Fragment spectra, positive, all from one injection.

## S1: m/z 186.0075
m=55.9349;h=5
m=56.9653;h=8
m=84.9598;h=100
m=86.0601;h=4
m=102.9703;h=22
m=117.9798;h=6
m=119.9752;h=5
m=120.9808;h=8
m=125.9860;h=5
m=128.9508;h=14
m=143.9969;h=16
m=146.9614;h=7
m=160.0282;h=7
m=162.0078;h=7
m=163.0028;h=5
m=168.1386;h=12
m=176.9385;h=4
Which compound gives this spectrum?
Reads as inorganic or metal-containing ion. Estimated probability 0.80. RT = 22 s

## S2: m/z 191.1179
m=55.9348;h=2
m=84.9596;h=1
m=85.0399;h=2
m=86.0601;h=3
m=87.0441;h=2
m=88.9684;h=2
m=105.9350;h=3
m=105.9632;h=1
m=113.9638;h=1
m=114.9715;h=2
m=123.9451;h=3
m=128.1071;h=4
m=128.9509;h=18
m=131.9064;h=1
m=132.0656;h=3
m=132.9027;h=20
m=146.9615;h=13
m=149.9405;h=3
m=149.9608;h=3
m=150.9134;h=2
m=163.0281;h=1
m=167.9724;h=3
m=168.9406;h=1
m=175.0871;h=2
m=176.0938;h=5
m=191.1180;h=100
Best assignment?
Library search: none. No formula scored well. Small ions: 86.0601 C4H8NO+, 85.0399 C3H5N2O+. RT = 27 s

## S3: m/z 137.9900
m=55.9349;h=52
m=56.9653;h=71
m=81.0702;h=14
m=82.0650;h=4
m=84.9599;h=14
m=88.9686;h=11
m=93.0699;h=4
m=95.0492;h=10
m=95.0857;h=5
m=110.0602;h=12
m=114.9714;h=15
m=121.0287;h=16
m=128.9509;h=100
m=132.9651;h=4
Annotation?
Reads as inorganic or metal-containing ion. Estimated probability 0.80. RT = 27 s

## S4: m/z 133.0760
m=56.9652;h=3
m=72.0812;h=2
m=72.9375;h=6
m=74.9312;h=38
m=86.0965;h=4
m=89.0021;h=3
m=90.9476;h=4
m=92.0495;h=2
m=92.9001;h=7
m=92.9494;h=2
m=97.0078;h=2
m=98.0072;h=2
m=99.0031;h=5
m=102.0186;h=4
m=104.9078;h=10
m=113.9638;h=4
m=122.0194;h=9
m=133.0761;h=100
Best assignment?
Ion formula probably C8H9N2+. Another ion of the same compound would help confirm this. RT = 28 s

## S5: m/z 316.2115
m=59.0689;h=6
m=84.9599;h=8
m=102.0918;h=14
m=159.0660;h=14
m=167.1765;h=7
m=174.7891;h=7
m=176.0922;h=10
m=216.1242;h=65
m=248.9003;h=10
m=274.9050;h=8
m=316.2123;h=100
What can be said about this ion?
[M+H]+ of C16H29NO5; best candidate, uncertain: COC(=O)CCC(=O)OCCN1C(C)(C)CC(O)CC1(C)C. Estimated probability 0.60. RT = 32 s.
Possible structures for C16H29NO5 [M+H]+ (probability): 0.60 COC(=O)CCC(=O)OCCN1C(C)(C)CC(O)CC1(C)C; 0.06 C=C(CC(=O)OC)OOCCN1C(C)(C)CC(O)CC1(C)C; 0.03 COC(=O)CCC(=O)OCCN1C(C)(C)CCC(O)C1(C)C; 0.31 not listed

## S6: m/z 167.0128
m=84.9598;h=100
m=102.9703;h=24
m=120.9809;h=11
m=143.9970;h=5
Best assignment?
Reads as inorganic or metal-containing ion. Estimated probability 0.80. RT = 49 s

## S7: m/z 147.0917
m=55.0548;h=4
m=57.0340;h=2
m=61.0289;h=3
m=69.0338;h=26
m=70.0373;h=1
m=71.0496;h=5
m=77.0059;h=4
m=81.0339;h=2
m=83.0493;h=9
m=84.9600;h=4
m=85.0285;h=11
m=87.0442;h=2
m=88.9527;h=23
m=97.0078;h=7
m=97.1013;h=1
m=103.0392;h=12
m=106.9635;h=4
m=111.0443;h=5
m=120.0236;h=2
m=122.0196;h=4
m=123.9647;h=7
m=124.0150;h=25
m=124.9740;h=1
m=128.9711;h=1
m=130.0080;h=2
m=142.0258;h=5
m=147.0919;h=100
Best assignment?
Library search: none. No formula scored well. Small ions: 97.1013 C7H13+, 55.0548 C4H7+. RT = 70 s

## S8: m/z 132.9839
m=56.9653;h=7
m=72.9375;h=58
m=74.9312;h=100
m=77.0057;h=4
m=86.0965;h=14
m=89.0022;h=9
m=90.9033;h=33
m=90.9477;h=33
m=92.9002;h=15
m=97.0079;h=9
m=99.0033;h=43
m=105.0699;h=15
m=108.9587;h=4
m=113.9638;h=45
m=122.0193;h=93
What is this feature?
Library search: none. No formula scored well. RT = 86 s

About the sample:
Source given for the study: environmental samples
Instrument: Q Exactive
Study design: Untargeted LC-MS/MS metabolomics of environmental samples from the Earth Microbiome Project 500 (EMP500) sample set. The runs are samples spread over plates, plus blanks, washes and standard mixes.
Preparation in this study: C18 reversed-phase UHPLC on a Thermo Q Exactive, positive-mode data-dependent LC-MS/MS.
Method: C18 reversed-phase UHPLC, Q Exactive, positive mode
Project: EMP 500 Metabolomics
Tags: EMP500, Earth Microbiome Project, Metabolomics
